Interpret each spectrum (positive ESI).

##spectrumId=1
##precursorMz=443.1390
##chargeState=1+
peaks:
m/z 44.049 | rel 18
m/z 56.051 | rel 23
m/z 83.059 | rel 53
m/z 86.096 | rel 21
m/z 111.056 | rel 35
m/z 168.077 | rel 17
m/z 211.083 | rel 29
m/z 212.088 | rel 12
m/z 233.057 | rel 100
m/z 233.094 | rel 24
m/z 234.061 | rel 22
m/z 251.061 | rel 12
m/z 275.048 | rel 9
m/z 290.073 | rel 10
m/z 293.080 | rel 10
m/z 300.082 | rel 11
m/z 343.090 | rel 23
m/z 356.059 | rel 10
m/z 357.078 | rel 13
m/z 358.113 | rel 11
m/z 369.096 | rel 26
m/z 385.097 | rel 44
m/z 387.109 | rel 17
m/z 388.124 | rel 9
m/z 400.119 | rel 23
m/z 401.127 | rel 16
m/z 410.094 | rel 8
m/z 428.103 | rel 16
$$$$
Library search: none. No formula scored well. Losses from the precursor: C2H2O to 401.127. By mass alone: 86.096 C5H12N+, 83.059 C4H7N2+, 44.049 C2H6N+. Possible markers: 86.096 (leucine or isoleucine immonium). Observed at 3.0 min.

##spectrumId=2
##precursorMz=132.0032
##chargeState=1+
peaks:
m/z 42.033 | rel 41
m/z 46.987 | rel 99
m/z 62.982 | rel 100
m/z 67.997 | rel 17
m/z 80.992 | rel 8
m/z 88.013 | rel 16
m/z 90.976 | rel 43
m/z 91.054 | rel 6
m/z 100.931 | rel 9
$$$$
Likely inorganic or metal-containing ion. Observed at 2.9 min.

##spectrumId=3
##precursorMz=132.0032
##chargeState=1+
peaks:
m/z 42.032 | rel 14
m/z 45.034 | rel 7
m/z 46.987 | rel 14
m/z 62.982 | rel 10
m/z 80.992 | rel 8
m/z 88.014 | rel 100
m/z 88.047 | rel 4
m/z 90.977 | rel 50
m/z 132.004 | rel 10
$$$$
Reads as salt cluster ion (C3H4NO2Na2+). This scan alone may not settle the call. Observed at 2.9 min.

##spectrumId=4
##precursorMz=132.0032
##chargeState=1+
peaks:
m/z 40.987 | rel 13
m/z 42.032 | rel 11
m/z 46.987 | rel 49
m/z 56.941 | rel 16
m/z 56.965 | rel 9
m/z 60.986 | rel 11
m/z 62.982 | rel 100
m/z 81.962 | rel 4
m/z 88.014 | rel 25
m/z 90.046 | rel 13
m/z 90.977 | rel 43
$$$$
Likely inorganic or metal-containing ion. Observed at 2.9 min.

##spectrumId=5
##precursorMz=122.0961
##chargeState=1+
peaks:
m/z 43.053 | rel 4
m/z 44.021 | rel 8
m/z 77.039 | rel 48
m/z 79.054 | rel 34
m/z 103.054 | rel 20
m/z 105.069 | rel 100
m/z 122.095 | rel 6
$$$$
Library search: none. No formula scored well. Losses from the precursor: NH3 to 105.069, C2H7N to 77.039. By mass alone: 105.069 C8H9+, 79.054 C6H7+. Observed at 2.9 min.

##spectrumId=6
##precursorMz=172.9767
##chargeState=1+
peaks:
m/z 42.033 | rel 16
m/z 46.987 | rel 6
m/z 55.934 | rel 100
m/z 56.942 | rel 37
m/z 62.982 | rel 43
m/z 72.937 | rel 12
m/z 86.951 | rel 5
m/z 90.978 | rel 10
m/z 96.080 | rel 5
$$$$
Likely inorganic or metal-containing ion. Observed at 2.8 min.

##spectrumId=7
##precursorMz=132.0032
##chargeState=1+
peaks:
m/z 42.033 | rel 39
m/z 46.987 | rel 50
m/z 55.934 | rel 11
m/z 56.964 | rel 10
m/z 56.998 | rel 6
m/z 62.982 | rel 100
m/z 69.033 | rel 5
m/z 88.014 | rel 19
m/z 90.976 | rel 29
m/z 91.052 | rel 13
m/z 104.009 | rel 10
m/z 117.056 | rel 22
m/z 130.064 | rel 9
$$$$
Likely inorganic or metal-containing ion. Observed at 2.8 min.

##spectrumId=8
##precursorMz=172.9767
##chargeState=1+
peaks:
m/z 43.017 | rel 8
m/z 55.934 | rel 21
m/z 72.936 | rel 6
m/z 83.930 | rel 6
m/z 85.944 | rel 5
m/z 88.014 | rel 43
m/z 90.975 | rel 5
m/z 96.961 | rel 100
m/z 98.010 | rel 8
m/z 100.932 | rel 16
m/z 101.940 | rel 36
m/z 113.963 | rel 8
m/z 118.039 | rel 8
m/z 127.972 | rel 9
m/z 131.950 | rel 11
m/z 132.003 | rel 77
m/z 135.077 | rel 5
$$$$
Likely inorganic or metal-containing ion. Observed at 2.9 min.

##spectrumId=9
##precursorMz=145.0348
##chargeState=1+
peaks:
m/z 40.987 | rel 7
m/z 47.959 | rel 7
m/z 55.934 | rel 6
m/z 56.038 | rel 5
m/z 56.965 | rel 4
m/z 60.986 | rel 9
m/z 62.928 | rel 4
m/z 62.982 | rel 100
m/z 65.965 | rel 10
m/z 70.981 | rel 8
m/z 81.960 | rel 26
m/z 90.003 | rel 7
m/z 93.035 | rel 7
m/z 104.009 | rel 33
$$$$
Likely inorganic or metal-containing ion. This scan alone may not settle the call. Observed at 2.9 min.

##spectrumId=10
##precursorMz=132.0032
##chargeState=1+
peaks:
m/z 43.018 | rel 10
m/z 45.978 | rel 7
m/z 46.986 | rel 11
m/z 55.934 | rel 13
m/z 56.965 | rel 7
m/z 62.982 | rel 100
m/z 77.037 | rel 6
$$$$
Likely inorganic or metal-containing ion. Observed at 2.9 min.

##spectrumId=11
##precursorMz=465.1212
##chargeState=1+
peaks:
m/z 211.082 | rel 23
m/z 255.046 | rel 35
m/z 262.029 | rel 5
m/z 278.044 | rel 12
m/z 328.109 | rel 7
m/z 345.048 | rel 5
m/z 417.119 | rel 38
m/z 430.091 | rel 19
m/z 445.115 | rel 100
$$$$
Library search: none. No formula scored well. Losses from the precursor: HF to 445.115, CH4S to 417.119. Observed at 3.0 min.

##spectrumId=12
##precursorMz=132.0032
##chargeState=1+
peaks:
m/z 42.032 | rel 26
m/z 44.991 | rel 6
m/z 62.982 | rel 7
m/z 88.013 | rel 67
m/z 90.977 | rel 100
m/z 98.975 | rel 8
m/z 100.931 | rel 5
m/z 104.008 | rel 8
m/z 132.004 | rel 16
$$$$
Likely inorganic or metal-containing ion. This scan alone may not settle the call. Observed at 2.9 min.

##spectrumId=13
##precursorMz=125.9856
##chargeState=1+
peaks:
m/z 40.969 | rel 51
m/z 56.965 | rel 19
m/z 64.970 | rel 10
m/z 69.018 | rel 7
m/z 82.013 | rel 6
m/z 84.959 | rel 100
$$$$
Likely inorganic or metal-containing ion. Observed at 2.8 min.

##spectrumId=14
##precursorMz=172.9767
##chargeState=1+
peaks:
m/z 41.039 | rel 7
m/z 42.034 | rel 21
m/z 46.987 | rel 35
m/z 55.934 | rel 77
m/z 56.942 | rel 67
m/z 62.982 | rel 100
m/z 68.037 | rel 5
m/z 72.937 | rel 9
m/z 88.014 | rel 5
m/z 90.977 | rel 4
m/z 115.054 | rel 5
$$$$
Likely inorganic or metal-containing ion. Observed at 2.9 min.

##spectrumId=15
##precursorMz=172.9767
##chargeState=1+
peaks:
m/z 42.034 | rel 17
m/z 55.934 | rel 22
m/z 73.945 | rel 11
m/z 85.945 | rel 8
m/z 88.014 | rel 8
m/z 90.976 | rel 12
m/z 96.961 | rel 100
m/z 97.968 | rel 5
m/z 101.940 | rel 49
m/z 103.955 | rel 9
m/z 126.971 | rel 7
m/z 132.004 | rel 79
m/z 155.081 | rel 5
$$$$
Likely inorganic or metal-containing ion. Observed at 2.9 min.

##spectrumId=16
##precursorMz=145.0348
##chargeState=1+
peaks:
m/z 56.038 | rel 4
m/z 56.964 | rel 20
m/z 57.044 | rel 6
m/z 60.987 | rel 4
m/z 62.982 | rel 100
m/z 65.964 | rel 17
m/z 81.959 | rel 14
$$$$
Likely inorganic or metal-containing ion. Observed at 2.9 min.

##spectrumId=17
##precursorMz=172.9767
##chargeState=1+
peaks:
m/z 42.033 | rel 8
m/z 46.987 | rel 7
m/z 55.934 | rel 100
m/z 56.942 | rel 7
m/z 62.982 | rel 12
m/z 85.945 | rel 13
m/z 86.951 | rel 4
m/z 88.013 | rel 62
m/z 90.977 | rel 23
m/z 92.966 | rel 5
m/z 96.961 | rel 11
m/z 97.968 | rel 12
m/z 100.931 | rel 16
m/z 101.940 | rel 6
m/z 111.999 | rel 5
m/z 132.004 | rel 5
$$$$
Likely inorganic or metal-containing ion. Observed at 2.8 min.

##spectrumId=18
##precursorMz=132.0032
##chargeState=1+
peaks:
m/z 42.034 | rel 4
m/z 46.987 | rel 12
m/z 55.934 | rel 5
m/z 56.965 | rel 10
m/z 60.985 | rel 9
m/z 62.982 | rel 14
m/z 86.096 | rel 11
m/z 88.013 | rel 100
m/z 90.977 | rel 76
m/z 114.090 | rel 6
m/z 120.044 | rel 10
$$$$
Likely inorganic or metal-containing ion. This scan alone may not settle the call. Observed at 2.8 min.

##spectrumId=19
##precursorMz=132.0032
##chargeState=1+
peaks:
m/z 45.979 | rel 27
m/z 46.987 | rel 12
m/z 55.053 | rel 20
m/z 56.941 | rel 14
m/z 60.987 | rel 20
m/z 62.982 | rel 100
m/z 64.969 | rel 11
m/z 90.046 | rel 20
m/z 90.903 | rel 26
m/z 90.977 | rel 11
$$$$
Likely inorganic or metal-containing ion. Observed at 2.9 min.

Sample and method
Sample origin: Aspergillus section Flavi
Instrument: Agilent Quadrupole Time-of-Flight LC/MS
Time: 7 days
Material: agar culture plugs
Medium: Czapek yeast agar (CYA)
Extract: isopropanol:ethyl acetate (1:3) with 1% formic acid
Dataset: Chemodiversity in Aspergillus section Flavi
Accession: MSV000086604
